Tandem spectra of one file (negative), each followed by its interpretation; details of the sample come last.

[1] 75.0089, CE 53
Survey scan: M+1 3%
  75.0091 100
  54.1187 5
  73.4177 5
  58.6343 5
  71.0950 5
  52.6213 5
Ion formula C2H3O3-; adduct and structure open. This scan alone may not settle the call. tR 13.4 min.

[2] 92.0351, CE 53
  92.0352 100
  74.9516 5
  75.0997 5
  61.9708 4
Ion formula C2H6NO3-; adduct and structure open. This scan alone may not settle the call. tR 13.7 min.

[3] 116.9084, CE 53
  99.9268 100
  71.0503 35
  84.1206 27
Likely inorganic or metal-containing ion. This scan alone may not settle the call. The spectrum may be mixed. tR 13.5 min.

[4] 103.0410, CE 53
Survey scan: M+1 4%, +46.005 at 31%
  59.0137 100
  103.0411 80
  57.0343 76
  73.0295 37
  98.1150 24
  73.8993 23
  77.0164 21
No formula scored well. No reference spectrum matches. tR 13.4 min.

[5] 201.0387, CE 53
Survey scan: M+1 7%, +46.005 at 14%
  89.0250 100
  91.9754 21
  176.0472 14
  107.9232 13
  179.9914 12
Best ion formula, uncertain: C7H6N4NaO2-. This ion alone may not settle the call. tR 13.3 min.

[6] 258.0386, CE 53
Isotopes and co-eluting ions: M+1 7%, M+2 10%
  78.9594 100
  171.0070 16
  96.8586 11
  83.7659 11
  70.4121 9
Best ion formula, uncertain: C6H13NO8P-. tR 13.7 min.
Fragment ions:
  78.9594 O3P-
  171.0070 C3H8O6P-
Chance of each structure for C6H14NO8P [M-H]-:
  glycero-3-phosphoserine, NC(COP(=O)(O)OCC(O)CO)C(=O)O (0.35)
  Glucosamine-1P, NC1C(OP(=O)(O)O)OC(CO)C(O)C1O (0.04)
  none of these (0.61)

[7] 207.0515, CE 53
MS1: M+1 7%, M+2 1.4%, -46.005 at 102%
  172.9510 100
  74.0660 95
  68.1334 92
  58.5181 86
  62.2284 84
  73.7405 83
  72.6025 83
Best ion formula, uncertain: C7H11O7-. This scan alone may not settle the call. Some main peaks are unassigned, so the spectrum may be mixed. tR 13.3 min.

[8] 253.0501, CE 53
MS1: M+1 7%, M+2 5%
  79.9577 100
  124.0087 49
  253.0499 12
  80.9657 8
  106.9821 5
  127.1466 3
Likely calcium adduct ion: CaC9H13N2O4-. tR 13.3 min.

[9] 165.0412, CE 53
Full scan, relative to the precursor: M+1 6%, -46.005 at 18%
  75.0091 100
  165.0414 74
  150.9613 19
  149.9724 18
Best ion formula, uncertain: C6H5N4O2-. Some main peaks are unassigned, so the spectrum may be mixed. tR 13.3 min.

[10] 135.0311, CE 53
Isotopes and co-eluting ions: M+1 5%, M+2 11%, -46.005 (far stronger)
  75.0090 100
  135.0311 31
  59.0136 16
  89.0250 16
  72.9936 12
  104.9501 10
Best ion formula, uncertain: C5H3N4O-. This scan alone may not settle the call. tR 13.7 min.

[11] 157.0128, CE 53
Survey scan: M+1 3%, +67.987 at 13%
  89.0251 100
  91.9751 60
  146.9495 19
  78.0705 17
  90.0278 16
Best ion formula, uncertain: C5H2N4NaO-. This ion alone may not settle the call. Some main peaks are unassigned, so the spectrum may be mixed. tR 13.5 min.

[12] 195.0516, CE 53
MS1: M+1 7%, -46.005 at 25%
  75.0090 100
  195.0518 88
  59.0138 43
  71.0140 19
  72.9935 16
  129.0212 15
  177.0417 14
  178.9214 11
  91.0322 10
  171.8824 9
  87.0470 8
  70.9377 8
Ion formula C6H11O7-; adduct and structure open. tR 13.6 min.
Fragment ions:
  59.0138 C2H3O2-
  71.0140 C3H3O2-
  72.9935 C2HO3-
  75.0090 C2H3O3-
  177.0417 C6H9O6-
  195.0518 C6H11O7- (precursor)

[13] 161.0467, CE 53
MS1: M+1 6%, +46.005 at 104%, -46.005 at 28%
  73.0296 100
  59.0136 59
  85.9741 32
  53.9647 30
Best ion formula, uncertain: C7H5N4O-. This ion alone may not settle the call. tR 13.7 min.

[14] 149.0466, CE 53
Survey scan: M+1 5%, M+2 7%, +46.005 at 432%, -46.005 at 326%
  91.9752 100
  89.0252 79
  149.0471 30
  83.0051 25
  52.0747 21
Best ion formula, uncertain: C6H5N4O-. Some main peaks are unassigned, so the spectrum may be mixed. tR 13.4 min.

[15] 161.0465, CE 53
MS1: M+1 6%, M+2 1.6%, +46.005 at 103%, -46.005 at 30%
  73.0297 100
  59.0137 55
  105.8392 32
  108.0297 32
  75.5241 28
Best ion formula, uncertain: C6H9O5-. tR 13.3 min.
Fragment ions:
  59.0137 C2H3O2-
  73.0297 C3H5O2-

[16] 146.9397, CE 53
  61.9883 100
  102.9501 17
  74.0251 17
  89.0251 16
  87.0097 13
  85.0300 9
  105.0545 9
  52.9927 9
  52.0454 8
Likely inorganic or metal-containing ion. This scan alone may not settle the call. The spectrum may be mixed. tR 13.5 min.

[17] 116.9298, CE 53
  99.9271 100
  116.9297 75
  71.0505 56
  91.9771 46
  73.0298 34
Likely inorganic or metal-containing ion. This scan alone may not settle the call. The spectrum may be mixed. tR 13.6 min.

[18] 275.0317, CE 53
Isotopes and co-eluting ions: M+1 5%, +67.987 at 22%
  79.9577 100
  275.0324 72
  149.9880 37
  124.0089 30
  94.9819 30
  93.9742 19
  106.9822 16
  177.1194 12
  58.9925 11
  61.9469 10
Likely inorganic or metal-containing ion. tR 13.3 min.

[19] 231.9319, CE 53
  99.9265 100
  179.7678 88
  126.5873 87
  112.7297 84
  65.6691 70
Likely inorganic or metal-containing ion. This scan alone may not settle the call. tR 13.6 min.

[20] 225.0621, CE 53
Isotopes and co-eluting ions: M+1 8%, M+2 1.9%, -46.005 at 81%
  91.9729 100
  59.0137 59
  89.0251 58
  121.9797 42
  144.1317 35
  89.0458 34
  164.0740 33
Best ion formula, uncertain: C8H9N4O4-. This ion alone may not settle the call. Some main peaks are unassigned, so the spectrum may be mixed. tR 13.8 min.

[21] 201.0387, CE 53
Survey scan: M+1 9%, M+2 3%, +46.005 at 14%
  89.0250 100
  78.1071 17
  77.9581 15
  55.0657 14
Best ion formula, uncertain: C7H6N4NaO2-. This ion alone may not settle the call. tR 13.7 min.

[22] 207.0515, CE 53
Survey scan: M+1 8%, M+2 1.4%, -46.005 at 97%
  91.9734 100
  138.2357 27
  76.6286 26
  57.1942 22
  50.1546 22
Best ion formula, uncertain: C7H11O7-. This scan alone may not settle the call. Some main peaks are unassigned, so the spectrum may be mixed. tR 13.7 min.

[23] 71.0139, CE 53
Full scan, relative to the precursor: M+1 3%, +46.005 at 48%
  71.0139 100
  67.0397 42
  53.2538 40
Best ion formula, uncertain: C3H3O2-. This ion alone may not settle the call. tR 13.6 min.

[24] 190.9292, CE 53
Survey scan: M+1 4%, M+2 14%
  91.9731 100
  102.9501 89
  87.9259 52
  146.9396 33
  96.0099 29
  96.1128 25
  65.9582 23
Likely inorganic or metal-containing ion. tR 13.6 min.

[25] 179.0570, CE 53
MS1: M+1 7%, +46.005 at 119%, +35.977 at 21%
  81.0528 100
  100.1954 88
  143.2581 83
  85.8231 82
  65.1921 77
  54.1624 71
Best ion formula, uncertain: C7H7N4O2-. This scan alone may not settle the call. Some main peaks are unassigned, so the spectrum may be mixed. tR 13.4 min.

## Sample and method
Sample origin: Rattus norvegicus
Acquired on: Thermo Q Exactive Orbitrap
Preparation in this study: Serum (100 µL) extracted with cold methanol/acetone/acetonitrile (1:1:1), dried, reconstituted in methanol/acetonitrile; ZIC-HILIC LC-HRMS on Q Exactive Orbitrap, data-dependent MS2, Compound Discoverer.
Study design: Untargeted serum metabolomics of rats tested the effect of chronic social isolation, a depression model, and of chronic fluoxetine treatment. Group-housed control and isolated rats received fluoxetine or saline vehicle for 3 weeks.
Health: control (group housed)
Time: 3 weeks treatment
Dose: 15 mg/kg/day
Treatment: fluoxetine
Material: serum
Project: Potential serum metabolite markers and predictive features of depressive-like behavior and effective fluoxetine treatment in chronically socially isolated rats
